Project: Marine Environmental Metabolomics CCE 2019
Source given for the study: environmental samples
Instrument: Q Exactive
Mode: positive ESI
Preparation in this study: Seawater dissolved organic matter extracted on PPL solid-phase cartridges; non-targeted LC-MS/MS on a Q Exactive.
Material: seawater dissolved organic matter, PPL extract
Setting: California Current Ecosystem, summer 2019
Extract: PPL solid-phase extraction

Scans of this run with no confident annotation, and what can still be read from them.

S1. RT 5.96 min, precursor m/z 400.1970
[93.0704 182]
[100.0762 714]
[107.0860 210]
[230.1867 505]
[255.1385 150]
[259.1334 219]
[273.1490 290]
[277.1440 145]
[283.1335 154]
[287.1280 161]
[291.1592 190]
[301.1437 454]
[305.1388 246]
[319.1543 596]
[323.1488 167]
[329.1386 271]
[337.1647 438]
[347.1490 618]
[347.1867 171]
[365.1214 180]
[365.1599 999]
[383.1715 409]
Ion formula probably C19H30NO8+.
Assigned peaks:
- 383.1715 C19H27O8+
- 365.1599 C19H25O7+
- 347.1490 C19H23O6+
- 337.1647 C18H25O6+
- 329.1386 C19H21O5+
- 319.1543 C18H23O5+
- 305.1388 C17H21O5+
- 301.1437 C18H21O4+
- 291.1592 C17H23O4+
- 287.1280 C17H19O4+
- 283.1335 C18H19O3+
- 277.1440 C16H21O4+
- 273.1490 C17H21O3+
- 259.1334 C16H19O3+
- 255.1385 C17H19O2+
- 107.0860 C8H11+
- 93.0704 C7H9+

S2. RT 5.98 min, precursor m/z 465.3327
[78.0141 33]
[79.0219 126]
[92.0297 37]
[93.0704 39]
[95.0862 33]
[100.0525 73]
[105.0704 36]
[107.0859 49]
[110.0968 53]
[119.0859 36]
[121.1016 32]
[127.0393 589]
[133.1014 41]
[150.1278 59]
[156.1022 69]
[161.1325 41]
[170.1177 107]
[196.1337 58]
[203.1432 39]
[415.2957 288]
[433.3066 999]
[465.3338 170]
Likely formula C26H44N2O5 ([M+H]+, ion C26H45N2O5+). A better scan would help confirm this.
Assigned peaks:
- 465.3338 C26H45N2O5+ (precursor)
- 433.3066 C25H41N2O4+
- 415.2957 C25H39N2O3+
- 196.1337 C11H18NO2+
- 170.1177 C9H16NO2+
- 161.1325 C12H17+
- 156.1022 C8H14NO2+
- 150.1278 C10H16N+
- 127.0393 C6H7O3+
- 110.0968 C7H12N+
- 107.0859 C8H11+

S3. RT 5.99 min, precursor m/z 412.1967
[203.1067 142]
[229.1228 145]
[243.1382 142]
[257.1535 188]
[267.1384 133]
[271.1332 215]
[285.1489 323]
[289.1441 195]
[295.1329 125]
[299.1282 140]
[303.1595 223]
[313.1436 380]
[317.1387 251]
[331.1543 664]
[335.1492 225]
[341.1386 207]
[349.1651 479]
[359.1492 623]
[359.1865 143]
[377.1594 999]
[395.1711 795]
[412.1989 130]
Likely formula C20H26O8 ([M+NH4]+, ion C20H30NO8+).
Assigned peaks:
- 412.1989 C20H30NO8+ (precursor)
- 395.1711 C20H27O8+
- 359.1492 C20H23O6+
- 349.1651 C19H25O6+
- 341.1386 C20H21O5+
- 335.1492 C18H23O6+
- 331.1543 C19H23O5+
- 317.1387 C18H21O5+
- 313.1436 C19H21O4+
- 303.1595 C18H23O4+
- 299.1282 C18H19O4+
- 289.1441 C17H21O4+
- 285.1489 C18H21O3+
- 271.1332 C17H19O3+
- 267.1384 C18H19O2+
- 243.1382 C16H19O2+
- 229.1228 C15H17O2+
- 203.1067 C13H15O2+

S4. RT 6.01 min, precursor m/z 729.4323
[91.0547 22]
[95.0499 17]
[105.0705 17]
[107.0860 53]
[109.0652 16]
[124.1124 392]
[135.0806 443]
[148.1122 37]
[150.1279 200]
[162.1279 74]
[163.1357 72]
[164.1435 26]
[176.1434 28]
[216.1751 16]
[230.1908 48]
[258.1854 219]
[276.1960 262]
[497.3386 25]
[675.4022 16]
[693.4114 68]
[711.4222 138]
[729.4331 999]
Ion formula probably C40H61N2O10+.
Assigned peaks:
- 729.4331 C40H61N2O10+ (precursor)
- 711.4222 C40H59N2O9+
- 693.4114 C40H57N2O8+
- 497.3386 C30H45N2O4+
- 276.1960 C17H26NO2+
- 258.1854 C17H24NO+
- 230.1908 C16H24N+
- 176.1434 C12H18N+
- 164.1435 C11H18N+
- 163.1357 C11H17N+•
- 162.1279 C11H16N+
- 150.1279 C10H16N+
- 148.1122 C10H14N+
- 135.0806 C9H11O+
- 124.1124 C8H14N+
- 107.0860 C8H11+
- 91.0547 C7H7+

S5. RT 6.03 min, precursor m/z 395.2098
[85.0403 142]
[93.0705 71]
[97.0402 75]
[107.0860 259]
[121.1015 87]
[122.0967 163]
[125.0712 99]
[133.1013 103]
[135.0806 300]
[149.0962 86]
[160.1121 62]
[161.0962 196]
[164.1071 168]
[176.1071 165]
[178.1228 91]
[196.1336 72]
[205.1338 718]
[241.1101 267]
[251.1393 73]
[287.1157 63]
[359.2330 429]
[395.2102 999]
Small ions: 149.0962 C10H13O+, 135.0806 C9H11O+, 125.0712 C6H9N2O+, 122.0967 C8H12N+, 121.1015 C9H13+, 107.0860 C8H11+, 97.0402 C4H5N2O+, 93.0705 C7H9+, 85.0403 C3H5N2O+. Tentative formulas, best first: C21H32ClN2O3+ (90% of fragment height).

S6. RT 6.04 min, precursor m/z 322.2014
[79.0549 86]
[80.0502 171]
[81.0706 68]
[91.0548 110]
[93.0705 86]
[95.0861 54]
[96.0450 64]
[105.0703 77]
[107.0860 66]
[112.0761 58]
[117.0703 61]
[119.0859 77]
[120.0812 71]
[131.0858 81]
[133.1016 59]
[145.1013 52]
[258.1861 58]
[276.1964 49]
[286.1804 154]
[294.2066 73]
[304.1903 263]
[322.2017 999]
Ion formula C18H28NO4+; adduct and structure open.
Assigned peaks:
- 322.2017 C18H28NO4+ (precursor)
- 294.2066 C17H28NO3+
- 286.1804 C18H24NO2+
- 276.1964 C17H26NO2+
- 258.1861 C17H24NO+
- 131.0858 C10H11+
- 120.0812 C8H10N+
- 119.0859 C9H11+
- 117.0703 C9H9+
- 112.0761 C6H10NO+
- 107.0860 C8H11+
- 105.0703 C8H9+
- 96.0450 C5H6NO+
- 95.0861 C7H11+
- 93.0705 C7H9+
- 91.0548 C7H7+
- 81.0706 C6H9+
- 80.0502 C5H6N+
- 79.0549 C6H7+

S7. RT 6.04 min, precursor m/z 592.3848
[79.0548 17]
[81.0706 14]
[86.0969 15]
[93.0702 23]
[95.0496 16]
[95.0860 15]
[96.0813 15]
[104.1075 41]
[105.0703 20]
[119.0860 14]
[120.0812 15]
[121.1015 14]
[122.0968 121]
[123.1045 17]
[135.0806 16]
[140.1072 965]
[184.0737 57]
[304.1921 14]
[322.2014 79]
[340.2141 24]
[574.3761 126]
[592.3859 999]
Ion formula probably C33H54NO8+. A better scan would help confirm this.
Assigned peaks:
- 592.3859 C33H54NO8+ (precursor)
- 574.3761 C33H52NO7+
- 322.2014 C18H28NO4+
- 140.1072 C8H14NO+
- 122.0968 C8H12N+
- 104.1075 C5H14NO+

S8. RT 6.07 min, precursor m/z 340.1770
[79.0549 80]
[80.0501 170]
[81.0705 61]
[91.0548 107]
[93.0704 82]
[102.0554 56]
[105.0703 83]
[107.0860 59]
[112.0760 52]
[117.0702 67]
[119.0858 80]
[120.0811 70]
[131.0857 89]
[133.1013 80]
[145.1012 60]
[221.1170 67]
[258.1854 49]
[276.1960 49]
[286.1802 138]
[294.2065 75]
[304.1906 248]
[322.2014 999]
Small ions: 131.0857 C10H11+, 120.0811 C8H10N+, 119.0858 C9H11+, 117.0702 C9H9+, 112.0760 C6H10NO+, 107.0860 C8H11+, 105.0703 C8H9+, 102.0554 C4H8NO2+, 93.0704 C7H9+, 91.0548 C7H7+, 81.0705 C6H9+, 80.0501 C5H6N+, 79.0549 C6H7+.
